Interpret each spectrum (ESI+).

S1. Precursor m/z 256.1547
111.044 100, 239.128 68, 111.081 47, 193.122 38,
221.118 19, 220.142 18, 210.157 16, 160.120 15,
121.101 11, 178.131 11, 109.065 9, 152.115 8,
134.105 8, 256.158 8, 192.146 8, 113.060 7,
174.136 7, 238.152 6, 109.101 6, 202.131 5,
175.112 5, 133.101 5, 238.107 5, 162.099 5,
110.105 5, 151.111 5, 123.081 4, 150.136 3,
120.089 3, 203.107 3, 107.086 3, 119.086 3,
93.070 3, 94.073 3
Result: Mass differences fit NH3 to 239.128, H2O + NH3 to 221.118. C13H22NO4+; most likely C13H18O4 as [M+NH4]+. No structure assigned. Confidence 0.87. RT 4.8 min.

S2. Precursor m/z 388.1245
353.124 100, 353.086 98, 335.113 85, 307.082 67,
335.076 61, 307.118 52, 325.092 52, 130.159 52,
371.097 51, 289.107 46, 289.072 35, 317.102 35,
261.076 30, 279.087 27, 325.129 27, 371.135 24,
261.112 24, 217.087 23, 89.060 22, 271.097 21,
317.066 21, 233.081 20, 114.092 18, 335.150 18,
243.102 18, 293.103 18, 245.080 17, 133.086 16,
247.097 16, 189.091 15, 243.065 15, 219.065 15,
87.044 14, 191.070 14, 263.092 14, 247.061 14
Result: Mass differences fit NH3 to 371.097, H2O + NH3 to 353.086. C16H22NO10+; most likely C16H18O10 as [M+NH4]+. No structure assigned. Confidence 0.91. RT 3.0 min.

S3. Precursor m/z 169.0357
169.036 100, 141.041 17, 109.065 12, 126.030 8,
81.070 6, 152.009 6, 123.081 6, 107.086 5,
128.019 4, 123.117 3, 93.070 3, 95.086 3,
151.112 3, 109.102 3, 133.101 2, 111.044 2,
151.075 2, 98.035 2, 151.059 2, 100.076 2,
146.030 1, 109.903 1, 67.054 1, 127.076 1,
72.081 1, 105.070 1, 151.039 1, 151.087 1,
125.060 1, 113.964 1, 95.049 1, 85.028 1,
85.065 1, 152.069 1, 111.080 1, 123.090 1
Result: Mass differences fit NH3 to 152.009, CO to 141.041, HNCO to 126.030. Fragment formulas: 141.041 C4H5N4O2+, 126.030 C4H4N3O2+, 98.035 C3H4N3O+. [M+H]+ of C5H4N4O3; best candidate, uncertain: Uric acid, O=c1[nH]c(=O)c2[nH]c(O)nc2[nH]1. RT 1.1 min.

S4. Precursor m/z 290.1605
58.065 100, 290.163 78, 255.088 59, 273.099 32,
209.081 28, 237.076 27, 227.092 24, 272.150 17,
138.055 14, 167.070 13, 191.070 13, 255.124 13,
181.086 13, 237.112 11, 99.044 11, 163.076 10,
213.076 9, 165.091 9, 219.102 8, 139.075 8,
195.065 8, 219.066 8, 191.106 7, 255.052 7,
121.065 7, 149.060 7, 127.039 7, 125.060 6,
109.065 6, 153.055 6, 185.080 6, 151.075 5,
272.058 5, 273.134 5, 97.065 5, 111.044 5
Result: Mass differences fit H2O to 272.150, H2O + NH3 to 255.124. By mass alone: 109.065 C7H9O+, 99.044 C5H7O2+, 97.065 C6H9O+, 58.065 C3H8N+. No confident formula. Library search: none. RT 2.9 min.

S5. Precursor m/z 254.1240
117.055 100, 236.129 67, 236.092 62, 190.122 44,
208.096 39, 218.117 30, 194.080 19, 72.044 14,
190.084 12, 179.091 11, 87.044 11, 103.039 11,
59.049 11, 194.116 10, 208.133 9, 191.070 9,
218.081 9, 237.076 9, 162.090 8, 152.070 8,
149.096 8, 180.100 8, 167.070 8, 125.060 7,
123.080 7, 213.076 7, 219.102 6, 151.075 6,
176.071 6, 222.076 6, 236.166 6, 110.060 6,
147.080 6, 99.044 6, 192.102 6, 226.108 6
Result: Mass differences fit C2H5NO2 to 179.091. C9H20NO7+; most likely C9H16O7 as [M+NH4]+. No structure assigned. RT 3.1 min.

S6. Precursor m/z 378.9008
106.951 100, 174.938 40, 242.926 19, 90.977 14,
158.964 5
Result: Likely inorganic or metal-containing ion. Confidence 0.80. RT 0.7 min.

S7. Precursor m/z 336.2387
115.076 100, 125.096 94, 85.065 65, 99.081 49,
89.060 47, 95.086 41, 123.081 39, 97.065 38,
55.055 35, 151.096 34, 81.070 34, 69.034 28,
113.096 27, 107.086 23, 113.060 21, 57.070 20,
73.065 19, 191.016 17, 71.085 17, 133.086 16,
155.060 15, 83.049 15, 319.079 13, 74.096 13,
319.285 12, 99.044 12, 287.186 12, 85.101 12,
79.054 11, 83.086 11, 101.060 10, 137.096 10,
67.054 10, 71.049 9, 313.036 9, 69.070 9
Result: Fragment formulas: 125.096 C8H13O+, 115.076 C6H11O2+. Best ion formula, uncertain: C16H34NO6+. Confidence 0.59. RT 7.7 min.

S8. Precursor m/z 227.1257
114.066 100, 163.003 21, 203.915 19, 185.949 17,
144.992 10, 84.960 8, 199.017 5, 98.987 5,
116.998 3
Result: Best ion formula, uncertain: C8H15N6O2+. The call may need more than this one scan. Confidence 0.80. RT 0.8 min.

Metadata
Study organism: Cyanobacteria
Mass spectrometer: Q Exactive
Study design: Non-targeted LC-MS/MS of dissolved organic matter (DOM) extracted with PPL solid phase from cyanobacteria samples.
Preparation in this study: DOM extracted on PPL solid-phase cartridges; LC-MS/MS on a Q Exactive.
Material: dissolved organic matter PPL extract
Extract: PPL solid phase extraction
Study: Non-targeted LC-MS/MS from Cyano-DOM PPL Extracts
